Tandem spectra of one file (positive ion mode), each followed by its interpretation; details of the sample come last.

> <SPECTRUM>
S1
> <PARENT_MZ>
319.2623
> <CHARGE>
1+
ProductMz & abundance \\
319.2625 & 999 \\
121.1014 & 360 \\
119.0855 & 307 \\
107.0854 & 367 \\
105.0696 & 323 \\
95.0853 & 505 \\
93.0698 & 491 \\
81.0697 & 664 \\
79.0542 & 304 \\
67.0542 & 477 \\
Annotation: A weak lead: FA 20:3;O methyl ester, C21H36O3, [M+H-H2O]+. (p = 0.74). tR 0.1 min.
Peak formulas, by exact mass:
  67.0542 C5H7+
  79.0542 C6H7+
  81.0697 C6H9+
  93.0698 C7H9+
  95.0853 C7H11+
  105.0696 C8H9+
  107.0854 C8H11+
  119.0855 C9H11+
  121.1014 C9H13+
  319.2625 precursor

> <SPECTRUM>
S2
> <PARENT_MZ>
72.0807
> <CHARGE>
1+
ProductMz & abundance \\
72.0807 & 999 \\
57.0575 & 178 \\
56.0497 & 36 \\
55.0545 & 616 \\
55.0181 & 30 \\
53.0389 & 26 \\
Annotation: The ion is C4H10N+. (p = 1.00). tR 0.4 min.
Peak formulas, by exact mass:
  55.0545 C4H7+ (loss of NH3)
  56.0497 C3H6N+ (loss of CH4)
  72.0807 precursor

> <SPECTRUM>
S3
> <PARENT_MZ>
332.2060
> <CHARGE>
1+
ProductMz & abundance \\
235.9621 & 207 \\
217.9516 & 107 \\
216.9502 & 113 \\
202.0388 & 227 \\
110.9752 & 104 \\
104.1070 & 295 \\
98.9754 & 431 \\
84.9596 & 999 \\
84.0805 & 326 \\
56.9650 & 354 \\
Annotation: Low-mass fragments fit 104.1070 C5H14NO+, 84.0805 C5H10N+. Commonly read as 104.1070 (choline), 84.0805 (lysine or pipecolate immonium), though other structures fit. tR 0.2 min.

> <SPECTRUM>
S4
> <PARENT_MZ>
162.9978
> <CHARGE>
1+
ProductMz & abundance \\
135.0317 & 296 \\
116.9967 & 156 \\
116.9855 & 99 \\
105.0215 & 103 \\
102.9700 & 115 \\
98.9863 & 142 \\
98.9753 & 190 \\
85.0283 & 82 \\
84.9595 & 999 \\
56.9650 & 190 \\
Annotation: Reads as inorganic or metal-containing ion. A better scan would help confirm this. (p = 0.78). tR 0.2 min.

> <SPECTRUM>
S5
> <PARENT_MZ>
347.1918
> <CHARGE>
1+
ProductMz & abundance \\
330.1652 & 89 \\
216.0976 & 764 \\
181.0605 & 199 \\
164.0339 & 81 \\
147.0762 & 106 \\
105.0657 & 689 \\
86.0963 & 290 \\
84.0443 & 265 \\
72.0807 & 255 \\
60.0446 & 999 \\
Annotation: [M+H]+ of C14H26N4O6; a weak lead is Ser-Gln-Ile, CCC(C)C(NC(=O)C(CCC(N)=O)NC(=O)C(N)CO)C(=O)O or something close to it. Likely class: Carboxylic acids and derivatives. (p = 0.52). tR 0.5 min.
Structure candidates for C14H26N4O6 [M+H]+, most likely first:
  Ser-Gln-Ile, CCC(C)C(NC(=O)C(CCC(N)=O)NC(=O)C(N)CO)C(=O)O: 0.13
  Ser-Gln-Leu, CC(C)CC(NC(=O)C(CCC(N)=O)NC(=O)C(N)CO)C(=O)O: 0.10
  none of these: 0.77
Peak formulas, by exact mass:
  60.0446 C2H6NO+
  72.0807 C4H10N+
  84.0443 C4H6NO+
  86.0963 C5H12N+
  105.0657 C3H9N2O2+
  147.0762 C5H11N2O3+
  164.0339 C8H6NO3+
  181.0605 C8H9N2O3+
  216.0976 C8H14N3O4+
  330.1652 C14H24N3O6+ (loss of NH3)

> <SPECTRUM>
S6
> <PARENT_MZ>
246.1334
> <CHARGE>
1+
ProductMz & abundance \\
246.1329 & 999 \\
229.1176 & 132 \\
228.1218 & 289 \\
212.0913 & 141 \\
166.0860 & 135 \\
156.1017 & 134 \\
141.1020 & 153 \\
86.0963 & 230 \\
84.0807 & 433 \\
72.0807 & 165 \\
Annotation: The ion is C11H20NO5+. A better scan would help confirm this. (p = 0.97). tR 0.4 min.
Peak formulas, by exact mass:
  72.0807 C4H10N+
  84.0807 C5H10N+
  86.0963 C5H12N+
  156.1017 C8H14NO2+ (loss of C3H6O3)
  166.0860 C9H12NO2+ (loss of C2H8O3)
  212.0913 C10H14NO4+ (loss of CH6O)
  228.1218 C11H18NO4+ (loss of H2O)
  246.1329 precursor

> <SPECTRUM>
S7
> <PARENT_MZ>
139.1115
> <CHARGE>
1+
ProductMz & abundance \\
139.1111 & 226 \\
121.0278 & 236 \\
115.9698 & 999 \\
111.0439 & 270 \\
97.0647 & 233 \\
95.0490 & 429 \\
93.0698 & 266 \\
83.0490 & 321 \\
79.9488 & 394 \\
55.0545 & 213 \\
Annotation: Neutral losses: C3H6 to 97.0647, C2H6O to 93.0698, C4H8 to 83.0490. Low-mass fragments fit 97.0647 C6H9O+, 95.0490 C6H7O+, 93.0698 C7H9+, 83.0490 C5H7O+, 55.0545 C4H7+. tR 0.2 min.

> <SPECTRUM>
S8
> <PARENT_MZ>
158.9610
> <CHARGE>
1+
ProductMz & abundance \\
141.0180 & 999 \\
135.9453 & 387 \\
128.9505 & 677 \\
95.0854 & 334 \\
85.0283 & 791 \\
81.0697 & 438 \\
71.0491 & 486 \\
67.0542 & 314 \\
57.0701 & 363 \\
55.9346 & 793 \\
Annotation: Probably not a sample metabolite as such: iron adduct ion, FeC3H5NO3+. A better scan would help confirm this. (p = 0.95). tR 0.2 min.

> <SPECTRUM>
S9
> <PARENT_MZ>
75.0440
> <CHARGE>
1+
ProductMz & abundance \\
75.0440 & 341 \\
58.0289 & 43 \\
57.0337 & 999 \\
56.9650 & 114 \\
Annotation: Ion C3H7O2+, likely [M+H]+ of C3H6O2; structure open. (p = 0.98). tR 0.4 min.
Structure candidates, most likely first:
  propionate, CCC(=O)O as [M+H]+: 0.21
  Reuterin, O=CCCO as [M+H]+: 0.13
  Hydroxyacetone, CC(=O)CO as [M+H]+: 0.11
  Glycerol, OCC(O)CO as [M+H-H2O]+: 0.05
  none of these: 0.50
Peak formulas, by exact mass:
  57.0337 C3H5O+ (loss of H2O)
  75.0440 precursor

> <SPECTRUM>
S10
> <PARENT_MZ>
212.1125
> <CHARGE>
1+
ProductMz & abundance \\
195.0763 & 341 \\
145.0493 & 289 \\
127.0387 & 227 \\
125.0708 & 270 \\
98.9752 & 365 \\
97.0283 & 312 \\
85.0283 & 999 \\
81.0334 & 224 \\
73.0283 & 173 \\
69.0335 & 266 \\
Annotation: [M+NH4]+ of C7H14O6; a weak lead is Methyl beta-galactoside, COC1OC(CO)C(O)C(O)C1O or something close to it. Likely class: Organooxygen compounds. (p = 0.64). tR 0.4 min.
Structure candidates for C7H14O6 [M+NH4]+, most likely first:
  Methyl beta-galactoside, COC1OC(CO)C(O)C(O)C1O: 0.64
  1-(5-hydroxy-4-methoxy-1,3-dioxan-2-yl)ethane-1,2-diol, COC1OC(C(O)CO)OCC1O: 0.18
  none of these: 0.18
Peak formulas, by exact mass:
  69.0335 C4H5O+
  73.0283 C3H5O2+
  81.0334 C5H5O+
  85.0283 C4H5O2+
  97.0283 C5H5O2+
  127.0387 C6H7O3+ (loss of CH11NO3)
  145.0493 C6H9O4+ (loss of CH9NO2)

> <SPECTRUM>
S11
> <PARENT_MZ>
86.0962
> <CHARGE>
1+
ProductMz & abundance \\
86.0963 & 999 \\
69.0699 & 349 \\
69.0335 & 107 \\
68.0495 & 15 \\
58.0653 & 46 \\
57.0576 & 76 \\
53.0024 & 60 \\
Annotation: Ion C5H12N+, likely [M+H]+ of C5H11N; structure open. (p = 0.80). tR 0.5 min.
Structure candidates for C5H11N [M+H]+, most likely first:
  pentan-2-imine, CCCC(C)=N: 0.15
  Piperidine, C1CCNCC1: 0.10
  none of these: 0.75
Peak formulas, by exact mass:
  58.0653 C3H8N+ (loss of C2H4)
  69.0699 C5H9+ (loss of NH3)
  86.0963 precursor

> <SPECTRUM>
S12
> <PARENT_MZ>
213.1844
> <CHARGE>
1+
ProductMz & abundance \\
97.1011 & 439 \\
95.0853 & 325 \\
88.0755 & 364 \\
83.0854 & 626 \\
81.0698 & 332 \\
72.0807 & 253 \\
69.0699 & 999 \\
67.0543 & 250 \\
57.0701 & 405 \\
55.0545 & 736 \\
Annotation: Low-mass fragments fit 97.1011 C7H13+, 95.0853 C7H11+, 83.0854 C6H11+, 81.0698 C6H9+, 69.0699 C5H9+, 67.0543 C5H7+, 57.0701 C4H9+, 55.0545 C4H7+. tR 0.2 min.

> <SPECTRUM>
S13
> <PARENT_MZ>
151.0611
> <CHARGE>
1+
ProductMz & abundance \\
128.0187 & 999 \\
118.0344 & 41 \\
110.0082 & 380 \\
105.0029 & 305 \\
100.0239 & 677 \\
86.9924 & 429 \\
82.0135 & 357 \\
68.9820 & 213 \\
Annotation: The ion is C6H7N4O+. A better scan would help confirm this. Much of the strong signal is not assigned to this ion. tR 0.2 min.

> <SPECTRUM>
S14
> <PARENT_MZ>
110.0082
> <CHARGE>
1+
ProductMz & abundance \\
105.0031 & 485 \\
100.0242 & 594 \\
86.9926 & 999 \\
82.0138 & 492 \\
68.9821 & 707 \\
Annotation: Probably not a sample metabolite as such: magnesium adduct ion, MgC3H4NO2+. (p = 0.97). tR 0.3 min.

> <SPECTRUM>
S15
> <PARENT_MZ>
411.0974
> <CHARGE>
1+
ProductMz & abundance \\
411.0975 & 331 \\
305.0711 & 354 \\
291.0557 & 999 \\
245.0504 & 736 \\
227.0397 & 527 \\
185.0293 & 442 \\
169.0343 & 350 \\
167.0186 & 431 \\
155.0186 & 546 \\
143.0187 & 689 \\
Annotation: No confident match or formula. tR 0.6 min.

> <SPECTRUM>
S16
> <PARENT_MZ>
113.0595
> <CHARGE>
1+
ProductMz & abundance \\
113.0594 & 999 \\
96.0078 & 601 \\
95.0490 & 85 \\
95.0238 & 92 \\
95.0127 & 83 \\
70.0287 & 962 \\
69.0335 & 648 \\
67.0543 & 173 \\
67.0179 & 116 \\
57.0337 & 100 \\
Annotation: Ion C6H9O2+, likely [M+H]+ of C6H8O2; structure open. tR 0.5 min.

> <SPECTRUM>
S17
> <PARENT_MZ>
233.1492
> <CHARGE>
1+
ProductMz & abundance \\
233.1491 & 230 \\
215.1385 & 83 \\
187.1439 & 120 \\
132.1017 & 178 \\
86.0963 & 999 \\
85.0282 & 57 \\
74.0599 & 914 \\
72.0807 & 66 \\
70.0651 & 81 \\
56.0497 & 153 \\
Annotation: Ion C10H21N2O4+, likely [M+H]+ of C10H20N2O4; structure open. Likely class: Carboxylic acids and derivatives. (p = 0.97). tR 0.5 min.
Structure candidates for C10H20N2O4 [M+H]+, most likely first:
  Threonylleucine, CC(C)CC(NC(=O)C(N)C(C)O)C(=O)O: 0.30
  Thr-Ile, CCC(C)C(NC(=O)C(N)C(C)O)C(=O)O: 0.10
  none of these: 0.60
Peak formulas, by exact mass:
  56.0497 C3H6N+
  70.0651 C4H8N+
  72.0807 C4H10N+
  74.0599 C3H8NO+
  85.0282 C4H5O2+
  86.0963 C5H12N+
  132.1017 C6H14NO2+
  187.1439 C9H19N2O2+ (loss of CH2O2)
  215.1385 C10H19N2O3+ (loss of H2O)
  233.1491 precursor

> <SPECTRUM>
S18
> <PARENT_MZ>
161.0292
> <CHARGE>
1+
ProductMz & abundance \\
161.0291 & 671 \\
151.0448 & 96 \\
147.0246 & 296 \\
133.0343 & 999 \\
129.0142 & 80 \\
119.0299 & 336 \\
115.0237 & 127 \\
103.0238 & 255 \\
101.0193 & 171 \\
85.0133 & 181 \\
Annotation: Probably not a sample metabolite as such: magnesium adduct ion, MgC4H9O5+. (p = 0.59). tR 0.3 min.

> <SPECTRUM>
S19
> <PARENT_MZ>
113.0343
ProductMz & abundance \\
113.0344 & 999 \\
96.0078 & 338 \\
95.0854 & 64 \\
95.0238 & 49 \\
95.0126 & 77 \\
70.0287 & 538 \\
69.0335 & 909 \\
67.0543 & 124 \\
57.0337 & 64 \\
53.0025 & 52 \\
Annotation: Tentatively Uracil, O=c1cc[nH]c(=O)[nH]1 (C4H4N2O2, [M+H]+). tR 0.2 min.

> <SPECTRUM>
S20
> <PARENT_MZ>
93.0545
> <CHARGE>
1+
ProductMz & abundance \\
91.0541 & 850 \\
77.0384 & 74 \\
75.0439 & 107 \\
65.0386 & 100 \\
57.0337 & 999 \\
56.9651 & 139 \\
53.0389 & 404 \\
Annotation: Ion C3H9O3+, likely [M+H]+ of C3H8O3; structure open. tR 0.5 min.

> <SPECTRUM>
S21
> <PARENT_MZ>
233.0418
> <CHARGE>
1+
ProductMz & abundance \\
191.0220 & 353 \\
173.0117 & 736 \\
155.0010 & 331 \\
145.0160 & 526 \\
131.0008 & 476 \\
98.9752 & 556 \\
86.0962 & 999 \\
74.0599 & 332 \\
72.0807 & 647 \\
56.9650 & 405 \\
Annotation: Low-mass fragments fit 74.0599 C3H8NO+, 72.0807 C4H10N+. tR 0.3 min.

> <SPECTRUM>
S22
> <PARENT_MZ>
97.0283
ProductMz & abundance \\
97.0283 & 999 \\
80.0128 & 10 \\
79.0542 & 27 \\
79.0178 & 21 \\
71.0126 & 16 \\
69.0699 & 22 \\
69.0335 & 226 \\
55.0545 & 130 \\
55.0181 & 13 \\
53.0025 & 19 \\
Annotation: Ion C5H5O2+, likely [M+H]+ of C5H4O2; structure open. (p = 0.87). tR 0.2 min.
Structure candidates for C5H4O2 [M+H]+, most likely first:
  4-Pyrone, O=c1ccocc1: 0.15
  4-Cyclopentene-1,3-dione, O=C1C=CC(=O)C1: 0.04
  2-Pyrone, O=c1cccco1: 0.04
  C#CC(=O)C=CO (in silico): 0.03
  none of these: 0.74
Peak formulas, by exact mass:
  53.0025 C3HO+ (loss of C2H4O)
  55.0181 C3H3O+ (loss of C2H2O)
  69.0335 C4H5O+ (loss of CO)
  71.0126 C3H3O2+ (loss of C2H2)
  79.0178 C5H3O+ (loss of H2O)
  97.0283 precursor

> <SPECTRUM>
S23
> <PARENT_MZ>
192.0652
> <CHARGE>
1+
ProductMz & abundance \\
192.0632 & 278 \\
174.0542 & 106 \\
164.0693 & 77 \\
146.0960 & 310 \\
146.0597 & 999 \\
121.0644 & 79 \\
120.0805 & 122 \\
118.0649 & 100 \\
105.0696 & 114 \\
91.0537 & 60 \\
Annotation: Ion C10H10NO3+, likely [M+H]+ of C10H9NO3; structure open. (p = 0.83). tR 0.2 min.
Structure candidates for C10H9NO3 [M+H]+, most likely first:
  (2-oxo-2,3-dihydro-1H-indol-3-yl)acetic acid, O=C(O)CC1C(O)=Nc2ccccc21: 0.47
  5-hydroxyindole-3-acetic acid, O=C(O)Cc1c[nH]c2ccc(O)cc12: 0.10
  none of these: 0.43
Peak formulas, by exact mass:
  91.0537 C7H7+
  105.0696 C8H9+ (loss of C2HNO3)
  118.0649 C8H8N+ (loss of C2H2O3)
  120.0805 C8H10N+ (loss of C2O3)
  121.0644 C8H9O+ (loss of C2HNO2)
  146.0597 C9H8NO+ (loss of CH2O2)
  174.0542 C10H8NO2+ (loss of H2O)
  192.0632 precursor

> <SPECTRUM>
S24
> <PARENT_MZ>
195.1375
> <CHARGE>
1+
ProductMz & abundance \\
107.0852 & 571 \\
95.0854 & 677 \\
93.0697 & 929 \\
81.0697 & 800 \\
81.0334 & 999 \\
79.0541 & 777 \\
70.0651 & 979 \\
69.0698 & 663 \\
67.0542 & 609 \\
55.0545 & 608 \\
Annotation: Low-mass fragments fit 107.0852 C8H11+, 95.0854 C7H11+, 93.0697 C7H9+, 81.0697 C6H9+, 81.0334 C5H5O+, 79.0541 C6H7+, 69.0698 C5H9+, 67.0542 C5H7+, 55.0545 C4H7+. tR 0.2 min.

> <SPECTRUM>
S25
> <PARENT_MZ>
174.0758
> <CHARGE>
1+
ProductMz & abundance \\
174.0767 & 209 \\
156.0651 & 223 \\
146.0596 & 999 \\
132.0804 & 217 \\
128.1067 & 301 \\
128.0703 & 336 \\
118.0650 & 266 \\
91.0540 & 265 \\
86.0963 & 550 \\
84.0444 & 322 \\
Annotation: The ion is C7H12NO4+. tR 0.1 min.

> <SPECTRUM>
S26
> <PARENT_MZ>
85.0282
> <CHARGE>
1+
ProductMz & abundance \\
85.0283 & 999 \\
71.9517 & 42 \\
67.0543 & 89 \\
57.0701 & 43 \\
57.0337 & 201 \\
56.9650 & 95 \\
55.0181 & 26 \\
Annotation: The ion is C4H5O2+. Possibly formed in the source. tR 0.2 min.

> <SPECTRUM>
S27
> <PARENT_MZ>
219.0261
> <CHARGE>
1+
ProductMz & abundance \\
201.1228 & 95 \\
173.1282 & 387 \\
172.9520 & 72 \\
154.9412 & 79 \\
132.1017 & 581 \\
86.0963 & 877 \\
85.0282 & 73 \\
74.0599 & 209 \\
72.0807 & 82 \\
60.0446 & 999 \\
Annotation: Low-mass fragments fit 85.0282 C4H5O2+, 74.0599 C3H8NO+, 60.0446 C2H6NO+. tR 0.5 min.

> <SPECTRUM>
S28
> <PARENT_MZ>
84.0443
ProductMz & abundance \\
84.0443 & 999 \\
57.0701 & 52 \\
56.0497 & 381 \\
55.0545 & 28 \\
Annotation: Ion C4H6NO+, likely [M+H]+ of C4H5NO; structure open. (p = 0.79). tR 0.2 min.
Peak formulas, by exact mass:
  56.0497 C3H6N+ (loss of CO)
  84.0443 precursor

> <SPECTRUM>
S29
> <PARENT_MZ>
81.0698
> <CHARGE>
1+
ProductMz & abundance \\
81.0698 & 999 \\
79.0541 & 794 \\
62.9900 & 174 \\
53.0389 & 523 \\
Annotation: The ion is C6H9+. tR 0.2 min.

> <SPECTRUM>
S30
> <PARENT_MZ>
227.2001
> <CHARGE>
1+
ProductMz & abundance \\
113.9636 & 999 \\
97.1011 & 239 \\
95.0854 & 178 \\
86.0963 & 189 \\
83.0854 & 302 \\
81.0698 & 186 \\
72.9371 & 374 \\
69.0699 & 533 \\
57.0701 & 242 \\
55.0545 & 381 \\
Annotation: Low-mass fragments fit 97.1011 C7H13+, 95.0854 C7H11+, 83.0854 C6H11+, 81.0698 C6H9+, 69.0699 C5H9+, 57.0701 C4H9+, 55.0545 C4H7+. tR 0.2 min.

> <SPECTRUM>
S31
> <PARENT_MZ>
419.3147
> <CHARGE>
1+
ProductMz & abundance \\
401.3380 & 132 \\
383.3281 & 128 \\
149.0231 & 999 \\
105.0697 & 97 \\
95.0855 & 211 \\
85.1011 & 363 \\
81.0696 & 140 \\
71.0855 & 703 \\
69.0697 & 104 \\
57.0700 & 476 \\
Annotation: [M+H]+ of C26H42O4; a weak lead is Diisononyl phthalate, CC(C)CCCCCCOC(=O)c1ccccc1C(=O)OCCCCCCC(C)C or something close to it. Likely class: Benzene and substituted derivatives. (p = 0.61). tR 0.1 min.
Structure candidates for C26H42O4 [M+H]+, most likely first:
  Diisononyl phthalate, CC(C)CCCCCCOC(=O)c1ccccc1C(=O)OCCCCCCC(C)C: 0.61
  Bis(3,5,5-trimethylhexyl) phthalate, CC(CCOC(=O)c1ccccc1C(=O)OCCC(C)CC(C)(C)C)CC(C)(C)C: 0.04
  none of these: 0.35
Peak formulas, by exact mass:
  57.0700 C4H9+
  69.0697 C5H9+
  71.0855 C5H11+
  81.0696 C6H9+
  85.1011 C6H13+
  95.0855 C7H11+
  105.0697 C8H9+
  149.0231 C8H5O3+

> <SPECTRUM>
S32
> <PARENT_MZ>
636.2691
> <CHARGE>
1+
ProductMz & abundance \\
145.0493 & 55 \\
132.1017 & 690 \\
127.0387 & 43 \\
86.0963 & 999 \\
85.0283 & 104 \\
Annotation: Formula candidates: C24H46NO18+ (100% of fragment height); C28H48NO11P2+ (100% of fragment height). Under C24H46NO18+: assigned ions: 145.0493 C6H9O4+, 132.1017 C6H14NO2+, 127.0387 C6H7O3+, 86.0963 C5H12N+, 85.0283 C4H5O2+. tR 0.4 min.

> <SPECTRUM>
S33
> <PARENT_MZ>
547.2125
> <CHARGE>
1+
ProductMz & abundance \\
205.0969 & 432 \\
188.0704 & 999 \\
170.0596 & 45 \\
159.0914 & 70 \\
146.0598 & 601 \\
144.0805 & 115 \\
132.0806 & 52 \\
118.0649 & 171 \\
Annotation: Formula candidates: C23H35N2O13+ (100% of fragment height). Under C23H35N2O13+: main product ions: 205.0969 C11H13N2O2+, 188.0704 C11H10NO2+, 170.0596 C11H8NO+, 159.0914 C10H11N2+, 146.0598 C9H8NO+, 144.0805 C10H10N+, 132.0806 C9H10N+, 118.0649 C8H8N+. tR 0.5 min.

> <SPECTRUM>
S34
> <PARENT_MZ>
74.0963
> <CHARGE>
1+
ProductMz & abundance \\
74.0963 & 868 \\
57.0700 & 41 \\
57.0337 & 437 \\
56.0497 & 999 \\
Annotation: Ion formula probably C4H12N+. tR 0.2 min.

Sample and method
Organism or sample type: Mus musculus
Mass spectrometer: Q Exactive
Method: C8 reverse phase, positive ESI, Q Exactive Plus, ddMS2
Material: stomach tissue
Data set: Mice GIMap Stomach Positive
Repository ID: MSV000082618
